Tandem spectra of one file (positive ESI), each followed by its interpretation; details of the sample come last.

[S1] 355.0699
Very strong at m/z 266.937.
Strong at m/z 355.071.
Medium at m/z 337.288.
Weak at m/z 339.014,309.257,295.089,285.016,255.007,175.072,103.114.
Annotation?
Reads as inorganic or metal-containing ion. This scan alone may not settle the call. Retention 81.5 min.

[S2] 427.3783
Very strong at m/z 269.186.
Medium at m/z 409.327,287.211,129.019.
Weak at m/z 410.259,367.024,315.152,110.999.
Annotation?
Ion formula C26H51O4+; adduct and structure open. This scan alone may not settle the call. Some main peaks are unassigned, so the spectrum may be mixed. Retention 80.3 min.

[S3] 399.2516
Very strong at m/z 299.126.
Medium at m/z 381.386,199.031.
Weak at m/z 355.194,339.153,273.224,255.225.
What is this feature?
Likely Tri(butoxyethyl)phosphate, CCCCOCCOP(=O)(OCCOCCCC)OCCOCCCC (C18H39O7P, [M+H]+). Likely class: Organic phosphoric acids and derivatives. This scan alone may not settle the call. Retention 80.8 min.
Assigned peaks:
  299.126 = C11H24O7P+
Candidates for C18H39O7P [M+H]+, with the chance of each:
  Tri(butoxyethyl)phosphate, CCCCOCCOP(=O)(OCCOCCCC)OCCOCCCC, p=85%
  other, p=15%

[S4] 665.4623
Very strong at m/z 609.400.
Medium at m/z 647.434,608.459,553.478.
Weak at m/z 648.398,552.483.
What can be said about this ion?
Best ion formula, uncertain: C42H64O4P+. What was isolated is the M+2 isotope of that ion. Retention 79.7 min.

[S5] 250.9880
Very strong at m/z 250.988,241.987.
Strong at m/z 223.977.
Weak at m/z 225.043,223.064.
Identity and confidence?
Reads as inorganic or metal-containing ion. Retention 79.4 min.

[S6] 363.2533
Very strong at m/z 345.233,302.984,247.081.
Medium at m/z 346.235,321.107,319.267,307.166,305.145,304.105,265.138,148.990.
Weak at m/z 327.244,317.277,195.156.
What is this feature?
Best ion formula, uncertain: C22H35O4+. This scan alone may not settle the call. Some main peaks are unassigned, so the spectrum may be mixed. Retention 82.3 min.

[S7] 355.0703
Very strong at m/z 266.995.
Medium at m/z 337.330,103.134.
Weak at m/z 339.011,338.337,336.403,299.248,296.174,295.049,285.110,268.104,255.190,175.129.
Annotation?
Reads as siloxane background ion. This scan alone may not settle the call. Retention 80.4 min.

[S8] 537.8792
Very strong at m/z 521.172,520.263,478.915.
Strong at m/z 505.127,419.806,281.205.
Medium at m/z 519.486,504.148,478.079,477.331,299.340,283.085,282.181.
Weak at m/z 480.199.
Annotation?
Reads as inorganic or metal-containing ion. This scan alone may not settle the call. Retention 82.2 min.

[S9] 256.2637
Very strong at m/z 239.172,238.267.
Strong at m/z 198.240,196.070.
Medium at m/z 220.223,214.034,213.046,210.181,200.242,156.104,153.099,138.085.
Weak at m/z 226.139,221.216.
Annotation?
Best ion formula, uncertain: C16H34NO+. Some main peaks are unassigned, so the spectrum may be mixed. Retention 81.9 min.

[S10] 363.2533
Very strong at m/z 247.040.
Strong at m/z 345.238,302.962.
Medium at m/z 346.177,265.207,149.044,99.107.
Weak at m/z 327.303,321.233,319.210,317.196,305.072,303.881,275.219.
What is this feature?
Best ion formula, uncertain: C22H35O4+. Some main peaks are unassigned, so the spectrum may be mixed. Retention 81.2 min.

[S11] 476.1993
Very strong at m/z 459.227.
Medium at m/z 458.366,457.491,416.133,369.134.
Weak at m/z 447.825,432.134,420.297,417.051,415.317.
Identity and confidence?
Reads as siloxane background ion. This scan alone may not settle the call. Retention 82.3 min.

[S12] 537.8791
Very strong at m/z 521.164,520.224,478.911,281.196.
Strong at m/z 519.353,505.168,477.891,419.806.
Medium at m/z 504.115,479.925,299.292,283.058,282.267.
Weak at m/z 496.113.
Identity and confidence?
Reads as inorganic or metal-containing ion. This scan alone may not settle the call. Retention 79.9 min.

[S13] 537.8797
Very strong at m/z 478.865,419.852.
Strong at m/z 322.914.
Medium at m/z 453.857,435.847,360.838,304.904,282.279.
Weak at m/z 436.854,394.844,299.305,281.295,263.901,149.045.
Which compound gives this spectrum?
Reads as inorganic or metal-containing ion. Retention 81.0 min.

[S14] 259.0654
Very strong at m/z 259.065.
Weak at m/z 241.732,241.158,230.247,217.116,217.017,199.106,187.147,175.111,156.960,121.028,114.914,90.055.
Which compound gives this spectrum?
Mass differences fit C3H6 to 217.017. Retention 79.8 min.

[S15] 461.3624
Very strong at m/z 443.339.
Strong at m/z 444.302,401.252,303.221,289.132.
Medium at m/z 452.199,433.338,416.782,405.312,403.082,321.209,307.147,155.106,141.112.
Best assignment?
Best ion formula, uncertain: C29H49O4+. This scan alone may not settle the call. Some main peaks are unassigned, so the spectrum may be mixed. Retention 79.5 min.

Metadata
Organism or sample type: Homo sapiens
MS platform: LTQ Orbitrap Velos
Method: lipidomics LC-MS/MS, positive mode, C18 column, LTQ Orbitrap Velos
Treatment: mock infection
Extract: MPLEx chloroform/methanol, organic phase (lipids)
Material: cultured lung cells, lipid extract
Strain: Calu-3
Time: 0 h
Title: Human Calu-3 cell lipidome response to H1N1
Keywords: omics, lipidomics, H7N9
MassIVE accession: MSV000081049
